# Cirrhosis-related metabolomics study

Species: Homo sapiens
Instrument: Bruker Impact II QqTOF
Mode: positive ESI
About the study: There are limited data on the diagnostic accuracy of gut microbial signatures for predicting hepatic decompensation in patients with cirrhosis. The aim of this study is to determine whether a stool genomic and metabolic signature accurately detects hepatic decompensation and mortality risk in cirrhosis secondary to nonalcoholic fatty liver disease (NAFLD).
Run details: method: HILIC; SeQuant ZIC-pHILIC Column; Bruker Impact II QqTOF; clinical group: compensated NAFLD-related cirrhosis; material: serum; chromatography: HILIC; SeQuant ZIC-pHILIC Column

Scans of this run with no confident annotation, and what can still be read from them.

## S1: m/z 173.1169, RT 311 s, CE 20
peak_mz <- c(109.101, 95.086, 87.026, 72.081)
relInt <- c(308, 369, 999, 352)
Ion formula probably C9H17O3+. Much of the strong signal is not assigned to this ion.

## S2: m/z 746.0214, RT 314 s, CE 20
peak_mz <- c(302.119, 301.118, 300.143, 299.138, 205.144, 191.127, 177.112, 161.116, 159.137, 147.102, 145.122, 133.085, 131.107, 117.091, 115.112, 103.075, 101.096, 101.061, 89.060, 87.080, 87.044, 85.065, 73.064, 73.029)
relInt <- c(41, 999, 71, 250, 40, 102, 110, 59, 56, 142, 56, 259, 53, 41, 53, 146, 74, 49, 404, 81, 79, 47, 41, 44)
Small ions: 89.060 C4H9O2+, 87.044 C4H7O2+. Formula: undetermined. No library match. The spectrum may be mixed.

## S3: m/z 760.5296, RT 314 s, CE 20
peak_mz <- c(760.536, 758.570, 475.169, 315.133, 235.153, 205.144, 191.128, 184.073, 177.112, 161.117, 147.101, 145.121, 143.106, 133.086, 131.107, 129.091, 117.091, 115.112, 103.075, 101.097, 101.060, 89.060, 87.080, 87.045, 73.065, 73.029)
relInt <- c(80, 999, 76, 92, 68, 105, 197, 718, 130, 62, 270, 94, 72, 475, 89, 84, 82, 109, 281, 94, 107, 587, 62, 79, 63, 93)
Small ions: 89.060 C4H9O2+, 87.045 C4H7O2+, 73.029 C3H5O2+. Formula: undetermined. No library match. The spectrum may be mixed.

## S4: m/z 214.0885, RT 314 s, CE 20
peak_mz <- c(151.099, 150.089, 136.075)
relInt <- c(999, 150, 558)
C10H16NO2S+; most likely C10H15NO2S as [M+H]+. No structure assigned. A better scan would help confirm this. (p = 0.90).
Assigned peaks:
- 136.075 = C8H10NO+ loss of C2H6OS
Possible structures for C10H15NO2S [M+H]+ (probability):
- 4-methoxy-3,5-dimethyl-2-(methylsulfinylmethyl)pyridine, COc1c(C)cnc(CS(C)=O)c1C (41%)
- not listed (59%)

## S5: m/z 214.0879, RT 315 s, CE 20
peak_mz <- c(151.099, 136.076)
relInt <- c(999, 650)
C10H16NO2S+; most likely C10H15NO2S as [M+H]+. No structure assigned. (p = 0.97).
Assigned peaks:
- 136.076 = C8H10NO+ loss of C2H6OS
Possible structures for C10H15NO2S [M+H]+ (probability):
- 4-methoxy-3,5-dimethyl-2-(methylsulfinylmethyl)pyridine, COc1c(C)cnc(CS(C)=O)c1C (45%)
- not listed (55%)

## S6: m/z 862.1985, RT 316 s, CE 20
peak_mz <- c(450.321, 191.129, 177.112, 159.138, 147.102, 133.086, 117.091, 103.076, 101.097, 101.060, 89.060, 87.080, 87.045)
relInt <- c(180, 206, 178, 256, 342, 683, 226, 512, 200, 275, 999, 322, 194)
Small ions: 89.060 C4H9O2+, 87.045 C4H7O2+. Formula: undetermined. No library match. The spectrum may be mixed.

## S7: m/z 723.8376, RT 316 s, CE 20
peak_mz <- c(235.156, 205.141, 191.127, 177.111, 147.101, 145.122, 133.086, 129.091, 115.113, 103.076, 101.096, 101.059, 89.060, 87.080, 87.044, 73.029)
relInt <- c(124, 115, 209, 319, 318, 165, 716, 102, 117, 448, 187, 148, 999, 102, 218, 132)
Small ions: 89.060 C4H9O2+, 87.044 C4H7O2+, 73.029 C3H5O2+. Formula: undetermined. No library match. The spectrum may be mixed.

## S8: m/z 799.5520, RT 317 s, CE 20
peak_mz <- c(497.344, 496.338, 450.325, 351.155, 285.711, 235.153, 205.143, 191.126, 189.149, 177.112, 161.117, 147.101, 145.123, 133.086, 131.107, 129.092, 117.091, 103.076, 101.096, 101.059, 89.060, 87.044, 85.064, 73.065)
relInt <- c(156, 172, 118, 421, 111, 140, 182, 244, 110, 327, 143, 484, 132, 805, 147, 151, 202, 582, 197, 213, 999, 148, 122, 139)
Small ions: 89.060 C4H9O2+, 87.044 C4H7O2+. Formula: undetermined. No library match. The spectrum may be mixed.

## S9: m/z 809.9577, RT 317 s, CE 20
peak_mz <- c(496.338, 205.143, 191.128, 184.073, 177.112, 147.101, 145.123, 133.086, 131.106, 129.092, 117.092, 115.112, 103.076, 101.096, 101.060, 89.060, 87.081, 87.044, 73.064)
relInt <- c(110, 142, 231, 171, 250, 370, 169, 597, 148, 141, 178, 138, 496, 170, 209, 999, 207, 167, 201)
Small ions: 89.060 C4H9O2+, 87.044 C4H7O2+. Formula: undetermined. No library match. The spectrum may be mixed.

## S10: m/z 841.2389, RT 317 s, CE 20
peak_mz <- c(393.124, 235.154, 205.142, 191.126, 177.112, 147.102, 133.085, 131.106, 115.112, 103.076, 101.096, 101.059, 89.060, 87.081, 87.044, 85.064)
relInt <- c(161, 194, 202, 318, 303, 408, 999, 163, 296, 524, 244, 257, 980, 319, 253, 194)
Small ions: 89.060 C4H9O2+, 87.044 C4H7O2+. Formula: undetermined. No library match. The spectrum may be mixed.

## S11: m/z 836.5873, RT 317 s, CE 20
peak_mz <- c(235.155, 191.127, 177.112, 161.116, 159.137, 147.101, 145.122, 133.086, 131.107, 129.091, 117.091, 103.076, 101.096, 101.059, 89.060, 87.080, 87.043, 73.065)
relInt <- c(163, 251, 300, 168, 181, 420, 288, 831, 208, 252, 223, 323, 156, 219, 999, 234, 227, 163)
Small ions: 89.060 C4H9O2+, 87.043 C4H7O2+. Formula: undetermined. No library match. The spectrum may be mixed.

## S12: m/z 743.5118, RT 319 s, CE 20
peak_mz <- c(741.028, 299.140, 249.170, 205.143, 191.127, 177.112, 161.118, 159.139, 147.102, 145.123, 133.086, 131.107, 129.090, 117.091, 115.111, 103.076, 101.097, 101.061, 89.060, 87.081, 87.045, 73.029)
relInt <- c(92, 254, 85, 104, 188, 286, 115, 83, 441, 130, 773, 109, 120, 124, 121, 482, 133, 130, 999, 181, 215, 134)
Small ions: 89.060 C4H9O2+, 87.045 C4H7O2+, 73.029 C3H5O2+. Tentative formulas, best first: C44H71O9+, score 0.11. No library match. The spectrum may be mixed.

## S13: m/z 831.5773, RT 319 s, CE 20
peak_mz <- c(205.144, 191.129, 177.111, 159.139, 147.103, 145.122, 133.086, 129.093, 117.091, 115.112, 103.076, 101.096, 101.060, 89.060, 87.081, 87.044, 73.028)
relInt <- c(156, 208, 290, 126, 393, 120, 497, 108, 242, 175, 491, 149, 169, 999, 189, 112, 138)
Small ions: 89.060 C4H9O2+, 87.044 C4H7O2+, 73.028 C3H5O2+. Formula: undetermined. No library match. The spectrum may be mixed.

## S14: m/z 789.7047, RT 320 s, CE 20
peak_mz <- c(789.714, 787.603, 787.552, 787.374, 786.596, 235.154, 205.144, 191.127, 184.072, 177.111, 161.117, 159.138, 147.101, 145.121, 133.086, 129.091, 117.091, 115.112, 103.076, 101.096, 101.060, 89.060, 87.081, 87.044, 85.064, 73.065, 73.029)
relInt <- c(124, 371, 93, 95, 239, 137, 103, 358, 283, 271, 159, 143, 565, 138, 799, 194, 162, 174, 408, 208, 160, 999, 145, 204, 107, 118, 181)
Small ions: 89.060 C4H9O2+, 87.044 C4H7O2+, 73.029 C3H5O2+. Formula: undetermined. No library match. The spectrum may be mixed.

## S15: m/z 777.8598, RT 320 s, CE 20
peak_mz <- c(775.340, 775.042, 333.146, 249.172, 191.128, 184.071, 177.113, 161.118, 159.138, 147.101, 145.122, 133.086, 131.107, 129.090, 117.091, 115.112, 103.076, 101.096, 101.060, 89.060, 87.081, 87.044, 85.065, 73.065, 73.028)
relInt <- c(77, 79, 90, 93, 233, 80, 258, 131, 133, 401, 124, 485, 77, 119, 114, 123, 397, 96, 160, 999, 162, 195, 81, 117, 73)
Small ions: 89.060 C4H9O2+, 87.044 C4H7O2+, 73.028 C3H5O2+. Formula: undetermined. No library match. The spectrum may be mixed.

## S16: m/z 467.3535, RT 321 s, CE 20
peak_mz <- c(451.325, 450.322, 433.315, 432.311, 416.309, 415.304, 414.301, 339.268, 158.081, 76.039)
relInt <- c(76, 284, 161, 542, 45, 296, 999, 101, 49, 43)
[M+NH4]+ of C26H43NO5; probably Glycoursodeoxycholic acid, CC(CCC(=O)NCC(=O)O)C1CCC2C3C(O)CC4CC(O)CCC4(C)C3CCC12C or a near isomer. (p = 0.89).
Assigned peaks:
- 450.322 = C26H44NO5+ loss of NH3
- 432.311 = C26H42NO4+ loss of H2O + NH3
- 414.301 = C26H40NO3+ loss of 2 H2O + NH3
- 158.081 = C7H12NO3+
- 76.039 = C2H6NO2+
Possible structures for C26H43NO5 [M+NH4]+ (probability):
- Glycohyodeoxycholic acid, CC(CCC(=O)NCC(=O)O)C1CCC2C3CC(O)C4CC(O)CCC4(C)C3CCC12C (10%)
- Glycoursodeoxycholic acid, CC(CCC(=O)NCC(=O)O)C1CCC2C3C(O)CC4CC(O)CCC4(C)C3CCC12C (9%)
- glycodeoxycholic acid, CC(CCC(=O)NCC(=O)O)C1CCC2C3CCC4CC(O)CCC4(C)C3CC(O)C12C (7%)
- not listed (74%)

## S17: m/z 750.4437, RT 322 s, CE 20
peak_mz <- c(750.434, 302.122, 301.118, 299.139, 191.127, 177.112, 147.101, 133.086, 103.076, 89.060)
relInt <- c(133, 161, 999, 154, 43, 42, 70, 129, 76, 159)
Small ions: 89.060 C4H9O2+. Tentative formulas, best first: C40H64NO12+, score 0.11. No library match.

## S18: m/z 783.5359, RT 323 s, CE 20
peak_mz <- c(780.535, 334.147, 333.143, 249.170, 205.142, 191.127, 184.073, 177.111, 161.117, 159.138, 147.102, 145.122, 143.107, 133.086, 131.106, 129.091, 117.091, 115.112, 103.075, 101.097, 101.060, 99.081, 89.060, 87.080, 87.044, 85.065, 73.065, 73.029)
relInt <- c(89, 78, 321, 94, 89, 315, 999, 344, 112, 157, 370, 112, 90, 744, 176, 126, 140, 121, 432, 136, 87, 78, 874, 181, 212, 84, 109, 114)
Small ions: 89.060 C4H9O2+, 87.044 C4H7O2+, 73.029 C3H5O2+. Formula: undetermined. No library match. The spectrum may be mixed.

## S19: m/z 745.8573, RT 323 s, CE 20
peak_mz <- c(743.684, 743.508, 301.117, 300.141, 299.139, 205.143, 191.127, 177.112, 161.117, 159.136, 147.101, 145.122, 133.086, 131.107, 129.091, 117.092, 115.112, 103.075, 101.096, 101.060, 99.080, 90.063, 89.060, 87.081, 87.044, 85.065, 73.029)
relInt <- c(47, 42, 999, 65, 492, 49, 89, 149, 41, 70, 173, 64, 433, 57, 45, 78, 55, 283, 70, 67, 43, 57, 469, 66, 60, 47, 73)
Small ions: 89.060 C4H9O2+, 87.044 C4H7O2+, 73.029 C3H5O2+. Formula: undetermined. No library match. The spectrum may be mixed.
